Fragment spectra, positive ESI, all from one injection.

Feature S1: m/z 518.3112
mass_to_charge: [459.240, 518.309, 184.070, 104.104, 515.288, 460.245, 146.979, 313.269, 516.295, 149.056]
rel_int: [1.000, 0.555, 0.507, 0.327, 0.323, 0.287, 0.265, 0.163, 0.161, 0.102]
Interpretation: Losses from the precursor: C3H9N to 459.240. No formula scored well. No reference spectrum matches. Eluted at 6.5 min.

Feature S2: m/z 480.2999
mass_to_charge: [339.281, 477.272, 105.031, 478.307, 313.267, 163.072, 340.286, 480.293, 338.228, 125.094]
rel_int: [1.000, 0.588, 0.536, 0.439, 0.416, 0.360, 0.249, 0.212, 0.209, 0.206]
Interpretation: Losses from the precursor: C2H8NO4P to 339.281. No formula scored well. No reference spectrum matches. Eluted at 6.6 min.

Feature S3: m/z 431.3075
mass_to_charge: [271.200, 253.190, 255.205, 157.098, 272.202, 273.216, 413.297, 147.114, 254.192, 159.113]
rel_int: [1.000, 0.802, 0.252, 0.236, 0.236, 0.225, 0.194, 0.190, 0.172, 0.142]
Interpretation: Tentative composition C22H43N2O6+. A better scan would help confirm this. Eluted at 6.7 min.
Fragment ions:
  147.114 C6H15N2O2+
  157.098 C7H13N2O2+
  159.113 C7H15N2O2+
  253.190 C14H25N2O2+ (C8H18O4 lost)
  255.205 C14H27N2O2+ (C8H16O4 lost)
  271.200 C14H27N2O3+ (C8H16O3 lost)
  273.216 C14H29N2O3+ (C8H14O3 lost)
  413.297 C22H41N2O5+ (H2O lost)
Ranked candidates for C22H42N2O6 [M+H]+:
  N-3-hydroxy-13-methyl-hexadecanoyl glycyl-serine, CC(C)CCCCCCCCCCCC(O)CC(=O)NCC(=O)NC(CO)C(=O)O 0.28
  something else 0.72

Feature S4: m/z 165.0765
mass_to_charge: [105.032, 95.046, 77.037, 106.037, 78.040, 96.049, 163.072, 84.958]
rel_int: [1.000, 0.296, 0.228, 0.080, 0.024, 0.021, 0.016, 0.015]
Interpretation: Ranked ion formulas (unconfirmed): C7H9N4O+ 0.09. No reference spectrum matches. Eluted at 6.8 min.

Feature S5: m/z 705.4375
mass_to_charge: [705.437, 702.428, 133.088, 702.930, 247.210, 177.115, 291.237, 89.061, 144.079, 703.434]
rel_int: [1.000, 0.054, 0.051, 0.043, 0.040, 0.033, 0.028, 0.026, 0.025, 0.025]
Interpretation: Fragments with one fitting formula: 89.061 C4H9O2+. Possible markers: 89.061 (polyethylene glycol unit). No formula scored well. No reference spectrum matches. Eluted at 6.9 min.

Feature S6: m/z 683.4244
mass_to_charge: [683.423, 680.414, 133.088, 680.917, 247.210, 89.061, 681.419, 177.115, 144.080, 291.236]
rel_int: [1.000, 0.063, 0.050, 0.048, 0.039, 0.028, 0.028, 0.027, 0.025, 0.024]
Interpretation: Fragments with one fitting formula: 89.061 C4H9O2+. Possible markers: 89.061 (polyethylene glycol unit). No formula scored well. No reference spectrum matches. Eluted at 6.9 min.

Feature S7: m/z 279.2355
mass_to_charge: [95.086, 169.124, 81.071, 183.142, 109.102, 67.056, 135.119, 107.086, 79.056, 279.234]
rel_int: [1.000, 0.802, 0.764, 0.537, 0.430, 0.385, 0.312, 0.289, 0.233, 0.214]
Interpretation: Tentative composition C18H31O2+. Another ion of the same compound would help confirm this. Eluted at 7.0 min.
Fragment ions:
  67.056 C5H7+
  79.056 C6H7+
  81.071 C6H9+ (C12H22O2 lost)
  95.086 C7H11+ (C11H20O2 lost)
  107.086 C8H11+ (C10H20O2 lost)
  109.102 C8H13+ (C10H18O2 lost)
  135.119 C10H15+ (C8H16O2 lost)
  169.124 C10H17O2+ (C8H14 lost)
  279.234 C18H31O2+ (precursor)

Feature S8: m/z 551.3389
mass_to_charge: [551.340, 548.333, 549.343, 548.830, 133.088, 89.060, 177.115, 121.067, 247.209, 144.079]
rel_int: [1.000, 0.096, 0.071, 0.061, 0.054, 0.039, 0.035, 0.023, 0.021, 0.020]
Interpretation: Fragments with one fitting formula: 89.060 C4H9O2+. Possible markers: 89.060 (polyethylene glycol unit). No formula scored well. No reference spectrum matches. Eluted at 7.0 min.

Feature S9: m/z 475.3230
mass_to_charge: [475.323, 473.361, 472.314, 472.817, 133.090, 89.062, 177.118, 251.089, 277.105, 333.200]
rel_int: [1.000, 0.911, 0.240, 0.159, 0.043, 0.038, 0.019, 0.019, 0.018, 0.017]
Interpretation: Tentative composition C27H43N2O5+. The call may need more than this one scan. Some main peaks are unassigned, so the spectrum may be mixed. Eluted at 7.2 min.

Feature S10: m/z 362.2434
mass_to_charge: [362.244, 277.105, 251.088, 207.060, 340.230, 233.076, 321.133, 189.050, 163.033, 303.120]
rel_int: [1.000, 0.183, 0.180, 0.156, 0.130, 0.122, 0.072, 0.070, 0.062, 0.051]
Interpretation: Probably not a sample metabolite as such: calcium adduct ion, CaC17H39N2OCl+. Eluted at 7.3 min.

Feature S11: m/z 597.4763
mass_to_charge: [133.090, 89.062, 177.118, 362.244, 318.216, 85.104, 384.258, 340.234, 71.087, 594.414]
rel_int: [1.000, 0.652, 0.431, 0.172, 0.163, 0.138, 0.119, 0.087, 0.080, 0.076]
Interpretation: Fragments with one fitting formula: 71.087 C5H11+. No formula scored well. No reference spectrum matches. Eluted at 7.3 min.

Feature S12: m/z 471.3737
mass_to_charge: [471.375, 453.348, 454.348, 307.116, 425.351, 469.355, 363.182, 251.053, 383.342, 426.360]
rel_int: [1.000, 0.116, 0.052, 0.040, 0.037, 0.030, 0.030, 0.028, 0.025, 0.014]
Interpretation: Losses from the precursor: NH3 to 454.348. No formula scored well. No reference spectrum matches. Eluted at 7.8 min.

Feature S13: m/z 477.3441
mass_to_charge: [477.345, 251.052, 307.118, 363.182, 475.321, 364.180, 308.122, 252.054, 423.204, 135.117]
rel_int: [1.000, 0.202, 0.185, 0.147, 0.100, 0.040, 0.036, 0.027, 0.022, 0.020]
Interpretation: No formula scored well. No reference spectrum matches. Eluted at 8.0 min.

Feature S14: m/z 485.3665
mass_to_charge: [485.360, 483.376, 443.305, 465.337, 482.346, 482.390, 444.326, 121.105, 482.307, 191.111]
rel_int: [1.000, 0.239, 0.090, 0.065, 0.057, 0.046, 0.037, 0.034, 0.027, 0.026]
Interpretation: Tentative composition C29H50NaO4+. Another ion of the same compound would help confirm this. Eluted at 8.3 min.

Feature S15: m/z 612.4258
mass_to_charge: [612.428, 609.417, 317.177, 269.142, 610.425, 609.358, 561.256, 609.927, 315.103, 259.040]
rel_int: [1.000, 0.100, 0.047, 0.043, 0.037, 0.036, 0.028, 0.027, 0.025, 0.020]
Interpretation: No formula scored well. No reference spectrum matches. Eluted at 8.3 min.

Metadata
Organism: Homo sapiens
MS platform: impact
Method: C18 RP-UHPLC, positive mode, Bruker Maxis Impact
Material: Urine
Study: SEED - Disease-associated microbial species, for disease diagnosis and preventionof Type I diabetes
